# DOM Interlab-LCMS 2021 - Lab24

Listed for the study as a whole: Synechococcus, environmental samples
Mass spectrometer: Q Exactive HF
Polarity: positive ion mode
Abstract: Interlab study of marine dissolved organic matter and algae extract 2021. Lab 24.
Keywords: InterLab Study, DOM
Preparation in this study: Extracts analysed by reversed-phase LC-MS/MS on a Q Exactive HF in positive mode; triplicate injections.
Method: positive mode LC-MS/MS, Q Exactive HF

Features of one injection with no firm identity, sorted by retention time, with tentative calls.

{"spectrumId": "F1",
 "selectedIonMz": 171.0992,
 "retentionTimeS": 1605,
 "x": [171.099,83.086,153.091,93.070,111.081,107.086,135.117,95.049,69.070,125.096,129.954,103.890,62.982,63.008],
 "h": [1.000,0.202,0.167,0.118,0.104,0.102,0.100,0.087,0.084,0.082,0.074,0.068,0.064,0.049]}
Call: Low-mass fragments fit 95.049 C6H7O+.

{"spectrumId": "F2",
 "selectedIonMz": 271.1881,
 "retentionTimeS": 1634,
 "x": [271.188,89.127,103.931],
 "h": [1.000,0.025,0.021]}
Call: Composition C13H28NaO4+; not identified further. This ion alone may not settle the call.

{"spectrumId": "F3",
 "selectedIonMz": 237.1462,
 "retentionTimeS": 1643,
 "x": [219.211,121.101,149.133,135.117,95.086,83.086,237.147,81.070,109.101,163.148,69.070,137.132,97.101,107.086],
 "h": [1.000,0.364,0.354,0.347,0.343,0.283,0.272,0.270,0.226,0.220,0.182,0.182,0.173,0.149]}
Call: Ion formula probably C12H22NaO3+. This spectrum alone may not be enough to confirm it.
Annotated peaks: m/z 69.070 C5H9+; m/z 81.070 C6H9+; m/z 83.086 C6H11+; m/z 95.086 C7H11+; m/z 97.101 C7H13+; m/z 107.086 C8H11+; m/z 109.101 C8H13+; m/z 121.101 C9H13+; m/z 135.117 C10H15+; m/z 137.132 C10H17+; m/z 149.133 C11H17+ (loss of CH5NaO3); m/z 163.148 C12H19+ (loss of H3NaO3); m/z 237.147 C12H22NaO3+ (precursor)

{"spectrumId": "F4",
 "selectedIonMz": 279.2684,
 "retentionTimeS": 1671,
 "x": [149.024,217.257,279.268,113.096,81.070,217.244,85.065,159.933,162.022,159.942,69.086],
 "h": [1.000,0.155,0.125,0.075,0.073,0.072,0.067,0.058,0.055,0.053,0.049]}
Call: Low-mass fragments fit 113.096 C7H13O+, 85.065 C5H9O+, 81.070 C6H9+.

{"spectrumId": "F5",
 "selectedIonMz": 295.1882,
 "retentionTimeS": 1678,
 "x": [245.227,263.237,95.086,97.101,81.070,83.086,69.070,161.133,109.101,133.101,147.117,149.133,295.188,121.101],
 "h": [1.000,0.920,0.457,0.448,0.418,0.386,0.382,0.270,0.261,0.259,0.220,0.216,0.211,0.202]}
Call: Low-mass fragments fit 109.101 C8H13+, 97.101 C7H13+, 95.086 C7H11+, 83.086 C6H11+, 81.070 C6H9+, 69.070 C5H9+.

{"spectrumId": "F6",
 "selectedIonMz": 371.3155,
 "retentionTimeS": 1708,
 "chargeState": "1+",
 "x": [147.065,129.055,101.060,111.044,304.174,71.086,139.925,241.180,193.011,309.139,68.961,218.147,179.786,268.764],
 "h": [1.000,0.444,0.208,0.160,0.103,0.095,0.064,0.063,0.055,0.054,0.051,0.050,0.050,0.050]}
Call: Likely Di(2-ethylhexyl) adipate, CCCCC(CC)COC(=O)CCCCC(=O)OCC(CC)CCCC (C22H42O4, [M+H]+).
Annotated peaks: m/z 71.086 C5H11+; m/z 101.060 C5H9O2+; m/z 111.044 C6H7O2+; m/z 129.055 C6H9O3+; m/z 147.065 C6H11O4+; m/z 241.180 C14H25O3+ (piece *C(=O)CCCCC(=O)OCC(CC)CCCC)
Structure candidates for C22H42O4 [M+H]+, most likely first: Di(2-ethylhexyl) adipate, CCCCC(CC)COC(=O)CCCCC(=O)OCC(CC)CCCC, p=0.84; something else, p=0.16

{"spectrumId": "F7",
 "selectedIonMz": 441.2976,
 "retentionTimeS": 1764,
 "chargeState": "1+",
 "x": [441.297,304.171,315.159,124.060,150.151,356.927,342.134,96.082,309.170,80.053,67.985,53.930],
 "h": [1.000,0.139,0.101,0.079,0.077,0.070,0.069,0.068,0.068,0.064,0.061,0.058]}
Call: Composition C26H42NaO4+; not identified further. This ion alone may not settle the call.

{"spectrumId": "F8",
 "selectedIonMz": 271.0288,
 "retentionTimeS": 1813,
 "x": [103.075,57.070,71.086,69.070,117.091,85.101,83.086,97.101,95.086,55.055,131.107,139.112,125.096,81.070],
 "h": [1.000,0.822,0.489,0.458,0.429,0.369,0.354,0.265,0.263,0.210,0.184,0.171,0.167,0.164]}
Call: Low-mass fragments fit 81.070 C6H9+, 69.070 C5H9+, 57.070 C4H9+, 55.055 C4H7+.

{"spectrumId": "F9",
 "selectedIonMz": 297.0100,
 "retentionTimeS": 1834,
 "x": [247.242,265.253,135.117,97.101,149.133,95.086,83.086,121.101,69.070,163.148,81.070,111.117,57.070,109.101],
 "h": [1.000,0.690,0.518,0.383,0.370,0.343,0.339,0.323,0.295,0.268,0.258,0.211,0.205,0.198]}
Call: Low-mass fragments fit 95.086 C7H11+, 83.086 C6H11+, 81.070 C6H9+, 69.070 C5H9+, 57.070 C4H9+.

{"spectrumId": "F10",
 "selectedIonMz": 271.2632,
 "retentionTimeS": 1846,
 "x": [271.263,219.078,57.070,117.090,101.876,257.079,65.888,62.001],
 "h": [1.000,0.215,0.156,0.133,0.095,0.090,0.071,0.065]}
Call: Ion C17H35O2+, likely [M+H]+ of C17H34O2; structure open.

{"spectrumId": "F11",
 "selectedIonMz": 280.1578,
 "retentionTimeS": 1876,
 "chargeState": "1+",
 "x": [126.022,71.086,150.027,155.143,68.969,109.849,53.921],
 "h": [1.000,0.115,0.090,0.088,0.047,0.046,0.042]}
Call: [M+H]+ of C12H25NO4S; probably Tau-C10:0, CCCCCCCCCC(=O)NCCS(=O)(=O)O or a near isomer.
Annotated peaks: m/z 71.086 C5H11+; m/z 126.022 C2H8NO3S+; m/z 155.143 C10H19O+
Structure candidates for C12H25NO4S [M+H]+, most likely first: Tau-C10:0, CCCCCCCCCC(=O)NCCS(=O)(=O)O, p=0.25; something else, p=0.75

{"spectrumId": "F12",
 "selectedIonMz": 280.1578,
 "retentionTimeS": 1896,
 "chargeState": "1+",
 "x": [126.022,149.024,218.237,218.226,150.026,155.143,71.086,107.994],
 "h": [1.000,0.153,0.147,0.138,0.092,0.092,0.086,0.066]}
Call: [M+H]+ of C12H25NO4S; probably Tau-C10:0, CCCCCCCCCC(=O)NCCS(=O)(=O)O or a near isomer. Likely class: Fatty Acyls.
Annotated peaks: m/z 71.086 C5H11+; m/z 126.022 C2H8NO3S+; m/z 155.143 C10H19O+
Structure candidates for C12H25NO4S [M+H]+, most likely first: Tau-C10:0, CCCCCCCCCC(=O)NCCS(=O)(=O)O, p=0.25; something else, p=0.75

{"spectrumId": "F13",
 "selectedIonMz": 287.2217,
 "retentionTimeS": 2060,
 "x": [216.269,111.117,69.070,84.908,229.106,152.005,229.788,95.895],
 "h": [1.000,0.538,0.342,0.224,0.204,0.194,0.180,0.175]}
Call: Ion formula probably C16H31O4+.

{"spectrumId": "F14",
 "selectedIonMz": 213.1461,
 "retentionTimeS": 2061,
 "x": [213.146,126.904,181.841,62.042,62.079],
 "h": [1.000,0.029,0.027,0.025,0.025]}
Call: Composition C10H22NaO3+; not identified further. This ion alone may not settle the call.

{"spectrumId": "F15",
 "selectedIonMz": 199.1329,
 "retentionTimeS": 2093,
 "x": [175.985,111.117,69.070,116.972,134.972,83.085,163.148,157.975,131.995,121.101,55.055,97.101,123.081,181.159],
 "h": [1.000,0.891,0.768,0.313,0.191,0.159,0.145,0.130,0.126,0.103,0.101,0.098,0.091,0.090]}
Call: Composition C11H19O3+; not identified further.
Annotated peaks: m/z 55.055 C4H7+; m/z 69.070 C5H9+; m/z 83.085 C6H11+; m/z 97.101 C7H13+; m/z 111.117 C8H15+ (loss of C3H4O3); m/z 121.101 C9H13+ (loss of C2H6O3); m/z 123.081 C8H11O+ (loss of C3H8O2)
